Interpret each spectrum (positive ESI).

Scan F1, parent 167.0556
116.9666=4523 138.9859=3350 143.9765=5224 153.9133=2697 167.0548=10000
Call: Likely inorganic or metal-containing ion. This scan alone may not settle the call. Retention time: 100 s.

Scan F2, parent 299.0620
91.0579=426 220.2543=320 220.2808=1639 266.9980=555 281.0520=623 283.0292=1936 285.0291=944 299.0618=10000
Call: Likely metal adduct ion. Retention time: 100 s.

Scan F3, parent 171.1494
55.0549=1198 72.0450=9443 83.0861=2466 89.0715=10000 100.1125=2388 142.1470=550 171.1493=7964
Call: Likely formula C9H18N2O ([M+H]+, ion C9H19N2O+). Retention time: 102 s.
Candidates for C9H18N2O [M+H]+, with the chance of each: 3-Cyclohexyl-1,1-dimethylurea, CN(C)C(=O)NC1CCCCC1, p=0.28; other, p=0.72
Peak formulas, by exact mass: 171.1493 C9H19N2O+ (precursor); 100.1125 C6H14N+ (C3H5NO lost); 89.0715 C3H9N2O+ (C6H10 lost); 83.0861 C6H11+ (C3H8N2O lost); 72.0450 C3H6NO+ (C6H13N lost); 55.0549 C4H7+ (C5H12N2O lost)

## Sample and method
Listed for the study as a whole: Botrytis cinerea, Bacillus subtilis
Mass spectrometer: Q Exactive HF
Preparation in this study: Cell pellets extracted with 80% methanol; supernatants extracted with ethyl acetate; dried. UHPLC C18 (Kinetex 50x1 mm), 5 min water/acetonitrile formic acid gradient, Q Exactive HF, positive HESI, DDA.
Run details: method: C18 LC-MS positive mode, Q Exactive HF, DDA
Title: Botrytis-Bacillus - Interaction
Keywords: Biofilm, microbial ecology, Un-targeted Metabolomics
